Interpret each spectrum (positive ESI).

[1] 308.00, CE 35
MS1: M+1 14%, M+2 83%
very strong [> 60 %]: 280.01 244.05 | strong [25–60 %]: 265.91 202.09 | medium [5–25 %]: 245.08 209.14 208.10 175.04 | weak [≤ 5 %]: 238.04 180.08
Reads as inorganic or metal-containing ion. This scan alone may not settle the call. Observed at 6.1 min.

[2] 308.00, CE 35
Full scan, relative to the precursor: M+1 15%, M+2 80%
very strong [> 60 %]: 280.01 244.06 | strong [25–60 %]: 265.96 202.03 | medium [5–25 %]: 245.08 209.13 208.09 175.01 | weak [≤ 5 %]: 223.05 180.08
Reads as inorganic or metal-containing ion. This scan alone may not settle the call. Observed at 6.1 min.

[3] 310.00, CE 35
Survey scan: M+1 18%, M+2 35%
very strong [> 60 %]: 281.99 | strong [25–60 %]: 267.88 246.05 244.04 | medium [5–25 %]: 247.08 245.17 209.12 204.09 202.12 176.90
Reads as inorganic or metal-containing ion. This scan alone may not settle the call. Observed at 6.0 min.

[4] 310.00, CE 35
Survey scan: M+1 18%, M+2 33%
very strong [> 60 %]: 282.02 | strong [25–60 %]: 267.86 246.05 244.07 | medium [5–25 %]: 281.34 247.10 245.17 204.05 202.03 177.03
Reads as inorganic or metal-containing ion. This scan alone may not settle the call. Observed at 6.1 min.

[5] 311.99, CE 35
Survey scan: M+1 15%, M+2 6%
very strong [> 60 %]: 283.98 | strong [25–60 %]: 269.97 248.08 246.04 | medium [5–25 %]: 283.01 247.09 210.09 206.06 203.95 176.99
Reads as inorganic or metal-containing ion. This scan alone may not settle the call. Observed at 6.0 min.

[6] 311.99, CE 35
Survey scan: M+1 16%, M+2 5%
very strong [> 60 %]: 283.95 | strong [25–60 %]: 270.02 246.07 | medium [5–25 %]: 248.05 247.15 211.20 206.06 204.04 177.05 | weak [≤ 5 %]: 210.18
Reads as inorganic or metal-containing ion. This scan alone may not settle the call. Observed at 6.0 min.

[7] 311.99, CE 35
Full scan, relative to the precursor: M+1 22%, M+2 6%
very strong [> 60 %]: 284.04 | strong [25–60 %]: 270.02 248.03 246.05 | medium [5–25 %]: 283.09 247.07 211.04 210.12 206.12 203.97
Reads as inorganic or metal-containing ion. This scan alone may not settle the call. Observed at 6.1 min.

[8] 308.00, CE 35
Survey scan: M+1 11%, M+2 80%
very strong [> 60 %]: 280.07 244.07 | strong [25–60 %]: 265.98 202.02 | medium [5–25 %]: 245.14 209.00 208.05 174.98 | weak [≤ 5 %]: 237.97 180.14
Reads as inorganic or metal-containing ion. This scan alone may not settle the call. Observed at 6.0 min.

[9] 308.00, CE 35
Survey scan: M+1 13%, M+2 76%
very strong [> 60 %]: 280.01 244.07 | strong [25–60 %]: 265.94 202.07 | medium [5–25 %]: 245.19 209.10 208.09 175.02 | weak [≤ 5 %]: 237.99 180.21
Reads as inorganic or metal-containing ion. This scan alone may not settle the call. Observed at 6.1 min.

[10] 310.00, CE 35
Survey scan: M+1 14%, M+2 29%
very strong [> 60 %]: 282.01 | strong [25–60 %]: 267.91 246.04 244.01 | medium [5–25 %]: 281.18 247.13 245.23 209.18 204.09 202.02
Reads as inorganic or metal-containing ion. This scan alone may not settle the call. Observed at 6.0 min.

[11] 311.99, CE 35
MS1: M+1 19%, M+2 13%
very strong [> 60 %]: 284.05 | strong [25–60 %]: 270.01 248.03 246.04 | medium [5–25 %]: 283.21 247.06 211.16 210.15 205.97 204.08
Reads as inorganic or metal-containing ion. This scan alone may not settle the call. Observed at 6.0 min.

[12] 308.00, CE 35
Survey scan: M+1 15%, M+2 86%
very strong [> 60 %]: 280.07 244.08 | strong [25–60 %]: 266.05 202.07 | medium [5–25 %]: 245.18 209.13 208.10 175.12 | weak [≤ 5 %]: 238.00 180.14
Reads as inorganic or metal-containing ion. This scan alone may not settle the call. Observed at 6.0 min.

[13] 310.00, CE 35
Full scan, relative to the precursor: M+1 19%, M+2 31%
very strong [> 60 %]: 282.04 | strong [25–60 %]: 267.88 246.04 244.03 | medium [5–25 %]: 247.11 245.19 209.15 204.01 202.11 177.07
Reads as inorganic or metal-containing ion. This scan alone may not settle the call. Observed at 6.1 min.

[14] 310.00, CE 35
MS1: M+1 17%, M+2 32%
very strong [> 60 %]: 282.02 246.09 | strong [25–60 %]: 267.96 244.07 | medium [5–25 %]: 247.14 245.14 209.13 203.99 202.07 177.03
Reads as inorganic or metal-containing ion. This scan alone may not settle the call. Observed at 6.0 min.

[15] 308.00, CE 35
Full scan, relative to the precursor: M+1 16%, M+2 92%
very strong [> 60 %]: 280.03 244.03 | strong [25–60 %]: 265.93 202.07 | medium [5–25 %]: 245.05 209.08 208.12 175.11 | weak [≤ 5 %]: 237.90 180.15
Reads as inorganic or metal-containing ion. This scan alone may not settle the call. Observed at 6.0 min.

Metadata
Source given for the study: Brassica oleracea var. capitata
Instrument: LTQ-FT (Thermo Fisher Scientific)
Sample metadata: tissue: leaf; cultivar: Teruyoshi; organism: Brassica oleracea var. capitata
Dataset: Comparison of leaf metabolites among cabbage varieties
